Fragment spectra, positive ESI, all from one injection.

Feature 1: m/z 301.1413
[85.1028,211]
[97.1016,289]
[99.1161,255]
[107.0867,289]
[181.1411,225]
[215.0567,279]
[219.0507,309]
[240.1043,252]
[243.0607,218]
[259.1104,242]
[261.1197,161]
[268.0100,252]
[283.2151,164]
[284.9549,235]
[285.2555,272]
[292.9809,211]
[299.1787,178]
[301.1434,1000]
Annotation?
Composition C16H22NaO4+; not identified further. Another ion of the same compound would help confirm this. It comes off at 93 s.

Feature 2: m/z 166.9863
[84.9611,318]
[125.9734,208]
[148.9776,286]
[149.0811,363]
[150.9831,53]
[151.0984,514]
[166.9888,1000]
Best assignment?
Reads as inorganic or metal-containing ion. A better scan would help confirm this. It comes off at 94 s.

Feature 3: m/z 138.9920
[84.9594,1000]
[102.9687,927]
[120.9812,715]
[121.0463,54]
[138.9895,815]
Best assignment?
Reads as calcium adduct ion (CaCH7O5+). It comes off at 95 s.

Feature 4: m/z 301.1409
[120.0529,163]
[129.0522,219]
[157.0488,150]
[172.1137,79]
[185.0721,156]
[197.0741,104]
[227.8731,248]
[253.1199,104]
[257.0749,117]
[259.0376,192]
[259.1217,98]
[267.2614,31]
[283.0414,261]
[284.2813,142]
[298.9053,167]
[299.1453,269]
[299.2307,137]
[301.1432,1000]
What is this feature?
Ion formula probably C16H22NaO4+. Another ion of the same compound would help confirm this. It comes off at 96 s.

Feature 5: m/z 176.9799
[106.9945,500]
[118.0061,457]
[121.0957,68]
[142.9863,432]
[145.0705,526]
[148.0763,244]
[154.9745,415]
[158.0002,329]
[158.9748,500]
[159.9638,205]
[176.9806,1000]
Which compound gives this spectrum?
Ion formula probably C6H2NaO5+. Another ion of the same compound would help confirm this. Much of the strong signal is not assigned to this ion. It comes off at 96 s.

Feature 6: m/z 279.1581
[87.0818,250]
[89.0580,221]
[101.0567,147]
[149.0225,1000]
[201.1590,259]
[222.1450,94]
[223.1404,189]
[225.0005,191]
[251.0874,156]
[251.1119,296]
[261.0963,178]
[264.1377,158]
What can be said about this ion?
Ion C16H23O4+, likely [M+H]+ of C16H22O4; structure open. Likely class: Benzene and substituted derivatives. A better scan would help confirm this. It comes off at 97 s.
Peak assignments: 149.0225 = C8H5O3+; 87.0818 = C5H11O+

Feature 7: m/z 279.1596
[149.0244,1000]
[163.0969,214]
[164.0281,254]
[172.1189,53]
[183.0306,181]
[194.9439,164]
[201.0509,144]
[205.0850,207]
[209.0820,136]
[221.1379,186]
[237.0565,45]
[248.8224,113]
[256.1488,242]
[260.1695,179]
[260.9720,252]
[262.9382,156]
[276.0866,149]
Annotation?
[M+H]+ of C16H22O4; a weak lead is Dibutyl phthalate, CCCCOC(=O)c1ccccc1C(=O)OCCCC or something close to it. It comes off at 99 s.

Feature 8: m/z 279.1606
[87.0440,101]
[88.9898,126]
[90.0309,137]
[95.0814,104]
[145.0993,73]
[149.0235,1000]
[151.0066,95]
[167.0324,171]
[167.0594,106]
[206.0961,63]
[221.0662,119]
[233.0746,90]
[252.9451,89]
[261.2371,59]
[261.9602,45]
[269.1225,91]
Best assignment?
Ion C16H23O4+, likely [M+H]+ of C16H22O4; structure open. Likely class: Benzene and substituted derivatives. It comes off at 100 s.
Peak assignments: 167.0324 = C8H7O4+; 149.0235 = C8H5O3+; 87.0440 = C4H7O2+

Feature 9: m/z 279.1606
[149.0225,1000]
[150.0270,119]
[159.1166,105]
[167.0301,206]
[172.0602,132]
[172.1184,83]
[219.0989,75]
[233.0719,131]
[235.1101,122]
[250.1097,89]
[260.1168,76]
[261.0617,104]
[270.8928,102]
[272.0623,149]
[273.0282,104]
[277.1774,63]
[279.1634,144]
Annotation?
Ion C16H23O4+, likely [M+H]+ of C16H22O4; structure open. It comes off at 102 s.

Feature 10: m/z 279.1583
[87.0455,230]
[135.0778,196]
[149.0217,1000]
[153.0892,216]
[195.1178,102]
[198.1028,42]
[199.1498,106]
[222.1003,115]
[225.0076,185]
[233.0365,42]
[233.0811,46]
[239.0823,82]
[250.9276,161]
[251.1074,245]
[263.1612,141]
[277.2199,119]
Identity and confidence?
Ion C16H23O4+, likely [M+H]+ of C16H22O4; structure open. Likely class: Benzene and substituted derivatives. A better scan would help confirm this. It comes off at 103 s.
Peak assignments: 199.1498 = C15H19+; 195.1178 = C15H15+; 149.0217 = C8H5O3+; 87.0455 = C4H7O2+

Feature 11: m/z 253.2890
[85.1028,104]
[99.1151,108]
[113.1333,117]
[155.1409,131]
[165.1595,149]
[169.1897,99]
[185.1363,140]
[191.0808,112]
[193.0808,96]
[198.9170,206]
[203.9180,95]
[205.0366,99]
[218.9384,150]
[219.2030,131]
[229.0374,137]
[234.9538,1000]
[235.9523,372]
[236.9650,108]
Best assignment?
Fragments with one fitting formula: 113.1333 C8H17+, 99.1151 C7H15+, 85.1028 C6H13+. It comes off at 104 s.

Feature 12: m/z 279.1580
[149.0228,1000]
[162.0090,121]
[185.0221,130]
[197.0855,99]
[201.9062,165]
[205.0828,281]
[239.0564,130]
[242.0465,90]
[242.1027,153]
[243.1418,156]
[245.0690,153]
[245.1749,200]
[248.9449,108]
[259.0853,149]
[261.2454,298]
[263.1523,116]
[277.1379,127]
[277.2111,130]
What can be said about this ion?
[M+H]+ of C16H22O4; a weak lead is Dibutyl phthalate, CCCCOC(=O)c1ccccc1C(=O)OCCCC or something close to it. Much of the strong signal is not assigned to this ion. It comes off at 105 s.

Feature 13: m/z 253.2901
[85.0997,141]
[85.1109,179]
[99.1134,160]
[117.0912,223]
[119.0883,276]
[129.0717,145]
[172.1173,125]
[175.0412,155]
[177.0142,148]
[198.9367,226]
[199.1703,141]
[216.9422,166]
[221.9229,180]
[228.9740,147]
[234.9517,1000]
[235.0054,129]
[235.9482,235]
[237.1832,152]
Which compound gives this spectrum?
Fragments with one fitting formula: 85.0997 C6H13+. It comes off at 106 s.

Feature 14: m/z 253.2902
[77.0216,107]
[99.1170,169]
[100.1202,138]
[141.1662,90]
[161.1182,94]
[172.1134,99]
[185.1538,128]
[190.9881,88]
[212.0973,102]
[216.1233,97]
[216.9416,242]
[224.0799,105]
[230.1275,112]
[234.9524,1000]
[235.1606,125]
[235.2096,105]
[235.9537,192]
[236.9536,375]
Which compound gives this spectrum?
Fragments with one fitting formula: 99.1170 C7H15+. It comes off at 107 s.

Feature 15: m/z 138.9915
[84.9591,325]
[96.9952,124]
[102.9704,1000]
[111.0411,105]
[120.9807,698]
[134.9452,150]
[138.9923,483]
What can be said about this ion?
Reads as calcium adduct ion (CaCH7O5+). It comes off at 110 s.

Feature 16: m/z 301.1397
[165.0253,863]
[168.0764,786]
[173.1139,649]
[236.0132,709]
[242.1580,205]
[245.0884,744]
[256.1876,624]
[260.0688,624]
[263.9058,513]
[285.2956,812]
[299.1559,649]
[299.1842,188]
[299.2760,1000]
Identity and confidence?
Ion formula probably C16H22NaO4+. Another ion of the same compound would help confirm this. It comes off at 110 s.

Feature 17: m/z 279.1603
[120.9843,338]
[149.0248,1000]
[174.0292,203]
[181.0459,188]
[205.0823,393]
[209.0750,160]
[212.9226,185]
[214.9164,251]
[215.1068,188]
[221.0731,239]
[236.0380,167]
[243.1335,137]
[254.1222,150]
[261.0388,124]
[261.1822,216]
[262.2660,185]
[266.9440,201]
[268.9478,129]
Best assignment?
Ion C16H23O4+, likely [M+H]+ of C16H22O4; structure open. Much of the strong signal is not assigned to this ion. It comes off at 111 s.

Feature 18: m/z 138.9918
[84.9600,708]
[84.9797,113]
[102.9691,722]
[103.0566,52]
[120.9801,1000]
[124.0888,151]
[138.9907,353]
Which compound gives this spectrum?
Reads as calcium adduct ion (CaCH7O5+). It comes off at 112 s.

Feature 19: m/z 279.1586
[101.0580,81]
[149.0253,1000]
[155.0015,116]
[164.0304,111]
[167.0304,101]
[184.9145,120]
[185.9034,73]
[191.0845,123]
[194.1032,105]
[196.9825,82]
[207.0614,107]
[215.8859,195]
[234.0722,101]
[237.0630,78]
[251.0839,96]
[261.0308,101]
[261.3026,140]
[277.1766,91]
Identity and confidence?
Ion formula probably C16H23O4+. A better scan would help confirm this. It comes off at 113 s.

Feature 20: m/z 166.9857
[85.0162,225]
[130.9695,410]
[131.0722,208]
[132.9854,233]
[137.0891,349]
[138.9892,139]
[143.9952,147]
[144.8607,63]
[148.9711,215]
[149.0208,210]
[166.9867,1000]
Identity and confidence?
Reads as inorganic or metal-containing ion. A better scan would help confirm this. It comes off at 114 s.

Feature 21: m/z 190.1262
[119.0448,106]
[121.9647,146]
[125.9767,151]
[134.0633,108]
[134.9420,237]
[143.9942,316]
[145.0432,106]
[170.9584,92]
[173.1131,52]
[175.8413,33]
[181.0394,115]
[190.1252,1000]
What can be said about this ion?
Ion formula probably C9H20NOS+. It comes off at 118 s.

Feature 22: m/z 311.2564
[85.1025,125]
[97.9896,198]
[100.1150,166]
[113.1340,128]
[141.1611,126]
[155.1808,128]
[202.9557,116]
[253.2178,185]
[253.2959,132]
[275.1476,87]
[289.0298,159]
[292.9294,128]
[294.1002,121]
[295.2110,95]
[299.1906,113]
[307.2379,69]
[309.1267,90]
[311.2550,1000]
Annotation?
Fragments with one fitting formula: 155.1808 C11H23+, 113.1340 C8H17+, 85.1025 C6H13+. It comes off at 122 s.

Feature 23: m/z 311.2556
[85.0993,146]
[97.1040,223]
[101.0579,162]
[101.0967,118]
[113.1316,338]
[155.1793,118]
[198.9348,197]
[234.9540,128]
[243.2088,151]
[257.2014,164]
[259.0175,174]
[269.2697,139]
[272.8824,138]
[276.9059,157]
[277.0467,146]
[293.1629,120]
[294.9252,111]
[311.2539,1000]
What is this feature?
Fragments with one fitting formula: 155.1793 C11H23+, 113.1316 C8H17+. It comes off at 124 s.

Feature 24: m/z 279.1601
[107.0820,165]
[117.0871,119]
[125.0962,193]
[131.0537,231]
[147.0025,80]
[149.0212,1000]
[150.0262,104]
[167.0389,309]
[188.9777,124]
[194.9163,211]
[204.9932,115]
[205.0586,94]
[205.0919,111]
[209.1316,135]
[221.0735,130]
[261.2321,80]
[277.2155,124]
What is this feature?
Ion C16H23O4+, likely [M+H]+ of C16H22O4; structure open. Much of the strong signal is not assigned to this ion. It comes off at 124 s.

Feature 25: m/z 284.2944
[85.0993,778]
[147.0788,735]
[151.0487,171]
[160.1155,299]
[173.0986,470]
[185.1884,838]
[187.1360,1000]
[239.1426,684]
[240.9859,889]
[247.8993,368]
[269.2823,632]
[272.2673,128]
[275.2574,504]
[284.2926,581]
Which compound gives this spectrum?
Ion formula probably C18H38NO+. Much of the strong signal is not assigned to this ion. It comes off at 131 s.

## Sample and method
Mass spectrometer: maXis
Study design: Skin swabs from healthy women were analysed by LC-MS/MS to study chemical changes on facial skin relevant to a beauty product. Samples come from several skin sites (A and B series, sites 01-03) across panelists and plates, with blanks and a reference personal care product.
Method: C18 reverse phase, ESI positive, maXis
Run type: blank
Dataset: Shiseido skin samples
Keywords: skin, beauty products
